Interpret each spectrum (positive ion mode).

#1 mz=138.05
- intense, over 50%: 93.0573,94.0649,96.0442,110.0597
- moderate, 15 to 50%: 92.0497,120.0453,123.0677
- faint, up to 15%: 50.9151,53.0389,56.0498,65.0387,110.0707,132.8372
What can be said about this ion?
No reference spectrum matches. Formula: undetermined. Low-mass fragments fit 65.0387 C5H5+. Retention time: 6.2 min.

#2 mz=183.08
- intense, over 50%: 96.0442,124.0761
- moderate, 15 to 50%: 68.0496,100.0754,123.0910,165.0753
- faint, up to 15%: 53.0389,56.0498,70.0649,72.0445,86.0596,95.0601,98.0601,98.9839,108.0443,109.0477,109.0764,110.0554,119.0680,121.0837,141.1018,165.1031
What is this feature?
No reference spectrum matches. Formula: undetermined. Retention time: 6.2 min.

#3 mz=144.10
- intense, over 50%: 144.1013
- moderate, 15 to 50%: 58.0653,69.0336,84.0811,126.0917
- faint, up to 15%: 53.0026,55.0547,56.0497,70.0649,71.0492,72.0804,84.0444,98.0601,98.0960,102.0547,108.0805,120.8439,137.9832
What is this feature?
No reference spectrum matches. Formula: undetermined. Low-mass fragments fit 98.0960 C6H12N+, 98.0601 C5H8NO+, 84.0444 C4H6NO+, 72.0804 C4H10N+, 70.0649 C4H8N+, 69.0336 C4H5O+. Commonly read as 84.0444 (glutamate or glutamine fragment), though other structures fit. Retention time: 6.1 min.

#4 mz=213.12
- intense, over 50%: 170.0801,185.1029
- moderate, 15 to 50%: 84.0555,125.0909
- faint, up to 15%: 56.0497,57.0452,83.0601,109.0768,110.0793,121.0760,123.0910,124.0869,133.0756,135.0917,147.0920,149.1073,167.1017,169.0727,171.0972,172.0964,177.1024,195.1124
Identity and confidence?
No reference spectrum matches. Formula: undetermined. Retention time: 6.2 min.

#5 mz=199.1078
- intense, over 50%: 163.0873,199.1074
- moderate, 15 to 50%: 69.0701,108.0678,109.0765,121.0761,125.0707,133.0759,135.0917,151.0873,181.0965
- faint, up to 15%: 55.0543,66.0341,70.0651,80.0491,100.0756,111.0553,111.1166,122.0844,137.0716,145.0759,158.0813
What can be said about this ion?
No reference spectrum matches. Formula: undetermined. Low-mass fragments fit 158.0813 C7H12NO3+, 135.0917 C8H11N2+, 133.0759 C8H9N2+, 125.0707 C6H9N2O+, 121.0761 C7H9N2+, 111.1166 C8H15+, 111.0553 C5H7N2O+, 109.0765 C6H9N2+, 100.0756 C5H10NO+, 80.0491 C5H6N+, 70.0651 C4H8N+, 69.0701 C5H9+, 66.0341 C4H4N+, 55.0543 C4H7+. Retention time: 6.2 min.

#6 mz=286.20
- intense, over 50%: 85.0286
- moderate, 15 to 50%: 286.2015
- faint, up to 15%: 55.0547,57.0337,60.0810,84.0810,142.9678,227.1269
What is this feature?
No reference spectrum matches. Formula: undetermined. Low-mass fragments fit 85.0286 C4H5O2+, 60.0810 C3H10N+. Commonly read as 85.0286 (the acylcarnitine marker), though other structures fit. Retention time: 6.3 min.

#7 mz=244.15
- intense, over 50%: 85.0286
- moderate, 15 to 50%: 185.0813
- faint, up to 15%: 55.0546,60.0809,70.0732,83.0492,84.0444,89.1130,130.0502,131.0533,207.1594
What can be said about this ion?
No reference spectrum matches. Formula: undetermined. Low-mass fragments fit 55.0546 C4H7+. Retention time: 6.2 min.

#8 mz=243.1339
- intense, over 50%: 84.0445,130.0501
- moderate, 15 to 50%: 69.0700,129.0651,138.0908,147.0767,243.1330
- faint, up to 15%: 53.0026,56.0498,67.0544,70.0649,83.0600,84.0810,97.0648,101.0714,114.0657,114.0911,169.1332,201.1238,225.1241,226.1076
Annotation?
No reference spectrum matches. Formula: undetermined. Low-mass fragments fit 147.0767 C5H11N2O3+, 130.0501 C5H8NO3+, 114.0911 C6H12NO+, 84.0810 C5H10N+, 84.0445 C4H6NO+, 83.0600 C4H7N2+, 69.0700 C5H9+, 56.0498 C3H6N+. Commonly read as 84.0445 (glutamate or glutamine fragment), though other structures fit. Retention time: 6.2 min.

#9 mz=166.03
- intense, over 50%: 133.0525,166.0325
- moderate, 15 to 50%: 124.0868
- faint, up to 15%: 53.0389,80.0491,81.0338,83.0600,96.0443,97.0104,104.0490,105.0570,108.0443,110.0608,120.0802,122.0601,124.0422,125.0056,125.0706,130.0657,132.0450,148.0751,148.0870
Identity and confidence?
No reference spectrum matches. Formula: undetermined. Low-mass fragments fit 104.0490 C7H6N+. Retention time: 6.1 min.

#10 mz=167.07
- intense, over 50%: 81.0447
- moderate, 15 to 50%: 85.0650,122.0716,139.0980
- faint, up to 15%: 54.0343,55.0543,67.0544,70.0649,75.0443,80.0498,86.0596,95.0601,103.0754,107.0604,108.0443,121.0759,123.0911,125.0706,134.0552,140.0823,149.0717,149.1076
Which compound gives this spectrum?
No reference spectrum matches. Formula: undetermined. Low-mass fragments fit 125.0706 C6H9N2O+, 122.0716 C6H8N3+, 121.0759 C7H9N2+, 107.0604 C6H7N2+, 103.0754 C5H11O2+, 95.0601 C5H7N2+, 85.0650 C5H9O+, 75.0443 C3H7O2+, 67.0544 C5H7+. Retention time: 6.2 min.

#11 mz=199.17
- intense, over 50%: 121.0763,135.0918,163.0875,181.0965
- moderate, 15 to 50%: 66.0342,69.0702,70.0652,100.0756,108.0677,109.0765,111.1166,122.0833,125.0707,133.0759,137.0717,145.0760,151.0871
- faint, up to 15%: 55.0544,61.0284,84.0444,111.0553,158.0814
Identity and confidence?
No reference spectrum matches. Formula: undetermined. Low-mass fragments fit 111.1166 C8H15+, 69.0702 C5H9+, 61.0284 C2H5O2+, 55.0544 C4H7+. Retention time: 6.2 min.

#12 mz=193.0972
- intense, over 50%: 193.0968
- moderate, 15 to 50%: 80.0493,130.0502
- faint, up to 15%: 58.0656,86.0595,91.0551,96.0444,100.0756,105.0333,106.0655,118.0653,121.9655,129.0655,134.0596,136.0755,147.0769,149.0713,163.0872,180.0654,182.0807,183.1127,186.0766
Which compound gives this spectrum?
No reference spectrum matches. Formula: undetermined. Low-mass fragments fit 136.0755 C8H10NO+, 134.0596 C8H8NO+, 118.0653 C8H8N+, 106.0655 C7H8N+, 100.0756 C5H10NO+, 96.0444 C5H6NO+, 80.0493 C5H6N+, 58.0656 C3H8N+. Retention time: 6.1 min.

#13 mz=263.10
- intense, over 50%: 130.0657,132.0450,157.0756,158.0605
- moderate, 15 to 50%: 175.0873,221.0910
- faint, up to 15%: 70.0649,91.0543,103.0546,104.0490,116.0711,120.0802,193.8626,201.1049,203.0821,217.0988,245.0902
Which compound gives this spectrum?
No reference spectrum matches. Formula: undetermined. Low-mass fragments fit 104.0490 C7H6N+, 103.0546 C8H7+, 70.0649 C4H8N+. Retention time: 6.1 min.

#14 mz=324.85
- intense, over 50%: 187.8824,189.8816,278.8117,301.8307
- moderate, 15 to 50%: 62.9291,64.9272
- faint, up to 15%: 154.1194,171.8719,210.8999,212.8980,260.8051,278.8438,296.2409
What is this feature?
Reads as inorganic or metal-containing ion. Retention time: 6.2 min.

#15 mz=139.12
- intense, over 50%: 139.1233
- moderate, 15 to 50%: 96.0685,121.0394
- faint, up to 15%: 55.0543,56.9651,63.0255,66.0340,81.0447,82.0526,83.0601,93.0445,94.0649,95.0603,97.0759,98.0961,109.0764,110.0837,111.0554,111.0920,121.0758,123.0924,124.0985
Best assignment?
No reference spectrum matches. Formula: undetermined. Retention time: 6.3 min.

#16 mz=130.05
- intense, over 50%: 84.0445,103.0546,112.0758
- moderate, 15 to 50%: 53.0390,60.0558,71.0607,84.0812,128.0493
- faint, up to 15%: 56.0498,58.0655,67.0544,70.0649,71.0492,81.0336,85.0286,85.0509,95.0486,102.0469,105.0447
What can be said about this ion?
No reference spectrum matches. Formula: undetermined. Low-mass fragments fit 85.0286 C4H5O2+, 84.0445 C4H6NO+, 58.0655 C3H8N+, 56.0498 C3H6N+, 53.0390 C4H5+. Commonly read as 84.0445 (glutamate or glutamine fragment), though other structures fit. Retention time: 6.2 min.

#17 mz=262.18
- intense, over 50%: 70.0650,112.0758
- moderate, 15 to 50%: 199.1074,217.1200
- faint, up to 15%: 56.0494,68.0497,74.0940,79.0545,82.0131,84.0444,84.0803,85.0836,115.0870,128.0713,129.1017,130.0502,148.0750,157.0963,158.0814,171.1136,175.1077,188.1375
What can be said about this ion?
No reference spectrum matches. Formula: undetermined. Low-mass fragments fit 112.0758 C6H10NO+, 84.0444 C4H6NO+, 70.0650 C4H8N+. Commonly read as 70.0650 (proline immonium), though other structures fit. Retention time: 6.3 min.

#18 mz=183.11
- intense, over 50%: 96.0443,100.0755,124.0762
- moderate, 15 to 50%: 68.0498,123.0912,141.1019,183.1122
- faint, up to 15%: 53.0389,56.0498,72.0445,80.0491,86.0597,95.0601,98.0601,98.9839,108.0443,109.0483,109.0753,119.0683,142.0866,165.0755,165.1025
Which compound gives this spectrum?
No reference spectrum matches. Formula: undetermined. Low-mass fragments fit 141.1019 C7H13N2O+, 100.0755 C5H10NO+. Retention time: 6.1 min.

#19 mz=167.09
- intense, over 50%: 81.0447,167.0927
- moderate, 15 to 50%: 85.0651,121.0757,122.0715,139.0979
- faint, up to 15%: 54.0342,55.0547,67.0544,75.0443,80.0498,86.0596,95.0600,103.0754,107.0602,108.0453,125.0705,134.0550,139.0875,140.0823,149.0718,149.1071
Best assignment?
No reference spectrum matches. Formula: undetermined. Low-mass fragments fit 103.0754 C5H11O2+, 86.0596 C4H8NO+, 75.0443 C3H7O2+, 67.0544 C5H7+, 54.0342 C3H4N+. Retention time: 6.1 min.

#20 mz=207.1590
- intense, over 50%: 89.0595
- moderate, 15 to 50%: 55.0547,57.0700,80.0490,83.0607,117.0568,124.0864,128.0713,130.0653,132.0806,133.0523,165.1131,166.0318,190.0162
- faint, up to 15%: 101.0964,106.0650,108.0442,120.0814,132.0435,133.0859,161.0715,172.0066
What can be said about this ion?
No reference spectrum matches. Formula: undetermined. Low-mass fragments fit 165.1131 C8H13N4+, 132.0806 C9H10N+, 106.0650 C7H8N+, 101.0964 C6H13O+, 89.0595 C4H9O2+, 83.0607 C4H7N2+, 80.0490 C5H6N+, 57.0700 C4H9+. Commonly read as 89.0595 (polyethylene glycol unit), though other structures fit. Retention time: 6.1 min.

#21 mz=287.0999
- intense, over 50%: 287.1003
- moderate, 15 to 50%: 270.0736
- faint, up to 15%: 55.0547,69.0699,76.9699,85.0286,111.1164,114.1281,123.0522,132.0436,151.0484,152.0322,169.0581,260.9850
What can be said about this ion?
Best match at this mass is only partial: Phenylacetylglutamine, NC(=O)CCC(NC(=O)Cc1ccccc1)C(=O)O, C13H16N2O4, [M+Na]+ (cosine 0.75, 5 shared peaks). Formula: undetermined. Low-mass fragments fit 85.0286 C4H5O2+, 69.0699 C5H9+, 55.0547 C4H7+. Retention time: 6.3 min.

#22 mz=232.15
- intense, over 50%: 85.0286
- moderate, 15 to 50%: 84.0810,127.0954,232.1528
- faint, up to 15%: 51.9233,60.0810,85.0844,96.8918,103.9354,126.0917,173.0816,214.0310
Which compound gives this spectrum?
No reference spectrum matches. Formula: undetermined. Low-mass fragments fit 84.0810 C5H10N+. Commonly read as 84.0810 (lysine or pipecolate immonium), though other structures fit. Retention time: 6.3 min.

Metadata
Organism or sample type: Homo sapiens
MS platform: Q Exactive
Smoking: Smoker
Method: pHILIC, Q Exactive, positive mode MS/MS
Clinical group: resistant hypertension patients
Material: urine
Extract: chloroform/methanol/water (1:3:1)
Study: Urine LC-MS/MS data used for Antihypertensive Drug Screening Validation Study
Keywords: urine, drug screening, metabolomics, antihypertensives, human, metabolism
